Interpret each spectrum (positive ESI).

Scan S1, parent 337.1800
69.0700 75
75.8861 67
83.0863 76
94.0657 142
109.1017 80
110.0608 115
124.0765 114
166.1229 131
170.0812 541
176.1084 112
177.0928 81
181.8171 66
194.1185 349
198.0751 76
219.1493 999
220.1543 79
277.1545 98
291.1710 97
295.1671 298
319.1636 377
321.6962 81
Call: By mass alone: 166.1229 C10H16NO+, 124.0765 C7H10NO+, 110.0608 C6H8NO+, 109.1017 C8H13+, 94.0657 C6H8N+, 83.0863 C6H11+, 69.0700 C5H9+. Formula: undetermined. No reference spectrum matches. Elutes at 3.1 min.

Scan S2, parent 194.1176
55.0548 16
58.0657 172 C3H8N+
70.9422 16
71.9523 108
81.0700 13
107.0493 13
111.9684 73
112.9785 62
119.0857 15
124.1124 17
129.9795 21
130.9891 56
133.1013 31 C10H13+
135.0441 540 C8H7O2+
135.0804 13
135.1167 13
138.1277 37 C9H16N+
147.1170 16
148.0759 45 C9H10NO+
152.1072 14
166.1232 37 C10H16NO+
194.1178 999 C11H16NO2+ (precursor)
Call: Ion C11H16NO2+, likely [M]+ of C11H16NO2; structure open. Confidence 0.79. Elutes at 3.2 min.
Chance of each structure for C11H16NO2 [M]+: (4-carboxyphenyl)methyl-trimethylazanium, C[N+](C)(C)Cc1ccc(C(=O)O)cc1 0.48; (3-carboxyphenyl)methyl-trimethylazanium, C[N+](C)(C)Cc1cccc(C(=O)O)c1 0.03; something else 0.49

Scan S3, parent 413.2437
81.0701 24
107.0492 161 C7H7O+
107.0856 21
122.0965 221 C8H12N+
164.1069 119 C10H14NO+
182.1178 999 C10H16NO2+
183.1208 29
247.1804 241 C15H23N2O+
288.1594 27
289.1909 67 C17H25N2O2+
307.2017 497 C17H27N2O3+
308.2041 22
331.1912 22
413.2480 122 C24H33N2O4+ (precursor)
Call: Tentative composition C24H33N2O4+. Confidence 0.79. Elutes at 3.2 min.

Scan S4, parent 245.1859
86.0966 999 C5H12N+
87.0999 23
132.1017 28
172.0885 342
173.0932 24
185.0963 123
199.1113 38
230.0938 24
245.1892 83
Call: Ion C12H25N2O3+, likely [M+H]+ of C12H24N2O3; structure open. A better scan would help confirm this. Confidence 0.90. Elutes at 3.1 min.

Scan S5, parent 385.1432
58.0626 62
76.9744 68
120.0810 174 C8H10N+
167.9430 72
180.1021 999 C10H14NO2+
303.1706 314 C17H23N2O3+
367.2280 172
Call: Tentative composition C17H25N2O6S+. A better scan would help confirm this. Confidence 0.84. Elutes at 3.2 min.

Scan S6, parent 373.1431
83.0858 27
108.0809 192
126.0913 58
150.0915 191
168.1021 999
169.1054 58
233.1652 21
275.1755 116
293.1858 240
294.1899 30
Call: Neutral losses: SO3 to 293.1858. By mass alone: 150.0915 C9H12NO+, 126.0913 C7H12NO+, 108.0809 C7H10N+. Tentative formulas, best first: C16H25N2O6S+ (score 0.46, explains 95%). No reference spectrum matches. Elutes at 3.1 min.

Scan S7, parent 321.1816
55.0548 71 C4H7+
83.0858 184 C6H11+
126.0915 318 C7H12NO+
150.0916 45 C9H12NO+
178.0865 227 C10H12NO2+
196.0970 999 C10H14NO3+
197.1000 52
303.1687 36
321.1811 617 C17H25N2O4+ (precursor)
Call: Tentative composition C17H25N2O4+. Confidence 0.81. Elutes at 3.1 min.

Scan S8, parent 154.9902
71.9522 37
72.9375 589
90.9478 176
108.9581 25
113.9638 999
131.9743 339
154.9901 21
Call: Likely inorganic or metal-containing ion. Confidence 0.80. Elutes at 3.2 min.

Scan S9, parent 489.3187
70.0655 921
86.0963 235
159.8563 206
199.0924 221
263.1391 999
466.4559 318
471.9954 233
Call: By mass alone: 86.0963 C5H12N+, 70.0655 C4H8N+. Possible markers: 86.0963 (leucine or isoleucine immonium), 70.0655 (proline immonium). Formula: undetermined. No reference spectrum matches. Elutes at 3.2 min.

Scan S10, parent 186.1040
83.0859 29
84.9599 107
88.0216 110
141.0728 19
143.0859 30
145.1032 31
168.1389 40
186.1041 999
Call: By mass alone: 143.0859 C11H11+, 83.0859 C6H11+. Formula: undetermined. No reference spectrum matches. Elutes at 3.1 min.

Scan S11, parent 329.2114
67.0546 184 C5H7+
79.0544 142 C6H7+
81.0702 227 C6H9+
89.0599 211
105.0699 245 C8H9+
107.0857 204 C8H11+
132.0421 367
133.0854 143
138.0293 158
145.1002 236
161.0963 233 C11H13O+
191.0553 999
195.1174 246 C15H15+
209.1315 142
223.1474 149 C17H19+
238.9703 156
265.1599 217 C19H21O+
283.1697 157 C19H23O2+
293.1913 204 C21H25O+
311.1677 174
311.2010 899 C21H27O2+
329.2091 962 C21H29O3+ (precursor)
Call: Ion C21H29O3+, likely [M+H]+ of C21H28O3; structure open. Confidence 0.83. Elutes at 3.1 min.
Chance of each structure for C21H28O3 [M+H]+: Segesterone, C=C1CC2C3CCC4=CC(=O)CCC4C3CCC2(C)C1(O)C(C)=O 0.36; CC12CCC3C4CCC(=O)C=C4CCC3C1CCC21CCC(=O)O1 0.22; CC12CCC3C4=C(CCC3C1CCC21CCC(=O)O1)CC(=O)CC4 0.05; something else 0.37

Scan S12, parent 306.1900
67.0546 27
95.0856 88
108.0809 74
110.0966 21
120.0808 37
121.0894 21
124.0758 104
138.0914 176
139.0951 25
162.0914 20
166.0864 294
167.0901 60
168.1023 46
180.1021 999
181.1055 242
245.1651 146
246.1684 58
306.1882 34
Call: By mass alone: 138.0914 C8H12NO+, 124.0758 C7H10NO+, 108.0809 C7H10N+, 95.0856 C7H11+. Formula: undetermined. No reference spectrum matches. Elutes at 3.2 min.

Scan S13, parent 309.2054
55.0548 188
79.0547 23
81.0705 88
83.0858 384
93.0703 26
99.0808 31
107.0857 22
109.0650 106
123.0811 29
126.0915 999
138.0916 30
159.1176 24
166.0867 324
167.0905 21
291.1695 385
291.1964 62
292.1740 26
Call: Composition C18H29O4+; not identified further. A better scan would help confirm this. Some main peaks are unassigned, so the spectrum may be mixed. Elutes at 3.1 min.

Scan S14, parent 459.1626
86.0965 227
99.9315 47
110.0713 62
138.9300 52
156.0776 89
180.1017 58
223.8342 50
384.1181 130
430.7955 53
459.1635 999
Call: By mass alone: 110.0713 C5H8N3+, 86.0965 C5H12N+. Possible markers: 110.0713 (histidine immonium), 86.0965 (leucine or isoleucine immonium). Formula: undetermined. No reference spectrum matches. Elutes at 3.1 min.

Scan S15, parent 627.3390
180.1024 93 C10H14NO2+
198.0755 57 C9H12NO4+
287.1399 72 C16H19N2O3+
299.1393 95 C17H19N2O3+
301.1556 77 C17H21N2O3+
315.6875 67
361.1794 73 C24H25O3+
371.3505 65
377.1720 999 C19H25N2O6+
378.1702 70 C23H24NO4+
383.8301 77
466.2322 249
484.2410 191
502.2597 423 C31H36NO5+
Call: Tentative composition C33H47N4O8+. Confidence 0.63. Elutes at 3.2 min.

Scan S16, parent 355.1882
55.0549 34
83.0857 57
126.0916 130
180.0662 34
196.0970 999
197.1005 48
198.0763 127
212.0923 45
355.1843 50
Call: By mass alone: 126.0916 C7H12NO+, 83.0857 C6H11+. Formula: undetermined. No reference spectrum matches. Elutes at 3.1 min.

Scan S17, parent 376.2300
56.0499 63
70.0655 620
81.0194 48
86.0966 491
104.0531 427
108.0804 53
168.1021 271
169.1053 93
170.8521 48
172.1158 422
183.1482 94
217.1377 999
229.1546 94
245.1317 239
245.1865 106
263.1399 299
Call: By mass alone: 108.0804 C7H10N+, 86.0966 C5H12N+, 70.0655 C4H8N+, 56.0499 C3H6N+. Possible markers: 86.0966 (leucine or isoleucine immonium), 70.0655 (proline immonium). Formula: undetermined. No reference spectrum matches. Elutes at 3.1 min.

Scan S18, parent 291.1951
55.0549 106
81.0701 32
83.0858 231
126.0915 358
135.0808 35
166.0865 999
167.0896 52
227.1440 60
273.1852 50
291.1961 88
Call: Composition C18H27O3+; not identified further. This ion alone may not settle the call. Some main peaks are unassigned, so the spectrum may be mixed. Elutes at 3.1 min.

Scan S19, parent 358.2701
86.0966 999 C5H12N+
91.9122 30
107.0862 21
126.0915 32
198.1067 22
199.1806 453 C11H23N2O+
204.0638 77
227.1750 144 C12H23N2O2+
245.1866 77 C12H25N2O3+
267.9311 20
308.9197 21
Call: Ion C18H36N3O4+, likely [M+H]+ of C18H35N3O4; structure open. Confidence 0.97. Elutes at 3.2 min.
Chance of each structure for C18H35N3O4 [M+H]+: Leu-leu-leu, CC(C)CC(N)C(=O)NC(CC(C)C)C(=O)NC(CC(C)C)C(=O)O 0.15; Ile-Ile-Ile, CCC(C)C(N)C(=O)NC(C(=O)NC(C(=O)O)C(C)CC)C(C)CC 0.04; something else 0.81

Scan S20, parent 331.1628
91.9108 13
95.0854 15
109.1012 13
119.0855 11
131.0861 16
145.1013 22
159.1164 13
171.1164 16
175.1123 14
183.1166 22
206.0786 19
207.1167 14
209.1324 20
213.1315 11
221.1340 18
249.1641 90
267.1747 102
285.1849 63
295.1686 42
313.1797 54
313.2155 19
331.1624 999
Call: Tentative composition C16H24N2NaO4+. A better scan would help confirm this. Elutes at 3.1 min.

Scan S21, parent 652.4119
73.0655 24
87.0443 103 C4H7O2+
89.0599 999 C4H9O2+ (*CCOCCO)
106.9394 25
133.0860 418 C6H13O3+ (*CCOCCOCCO)
140.0687 38
167.9213 30
177.1121 116 C8H17O4+ (*CCOCCOCCOCCO)
237.8377 26
329.1493 36
469.2375 29
Call: [M+NH4]+ of C28H58O15, probably HO-PEG14-OH, OCCOCCOCCOCCOCCOCCOCCOCCOCCOCCOCCOCCOCCOCCO. Confidence 0.85. Elutes at 3.1 min.
Chance of each structure for C28H58O15 [M+NH4]+: HO-PEG14-OH, OCCOCCOCCOCCOCCOCCOCCOCCOCCOCCOCCOCCOCCOCCO 0.85; something else 0.15

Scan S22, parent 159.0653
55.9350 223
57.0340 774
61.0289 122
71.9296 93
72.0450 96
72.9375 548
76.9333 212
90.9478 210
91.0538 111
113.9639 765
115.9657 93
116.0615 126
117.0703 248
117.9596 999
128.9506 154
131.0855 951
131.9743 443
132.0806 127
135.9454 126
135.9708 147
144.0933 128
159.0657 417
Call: Tentative composition C7H11O4+. A better scan would help confirm this. Elutes at 3.2 min.

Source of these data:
Species: Rattus norvegicus
MS platform: Q Exactive
Preparation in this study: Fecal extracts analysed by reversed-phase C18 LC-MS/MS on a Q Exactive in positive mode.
Setting: normal light-dark cycle
Material: feces
Treatment: prebiotic diet
Dataset: ONR Primary - Rat - fecal
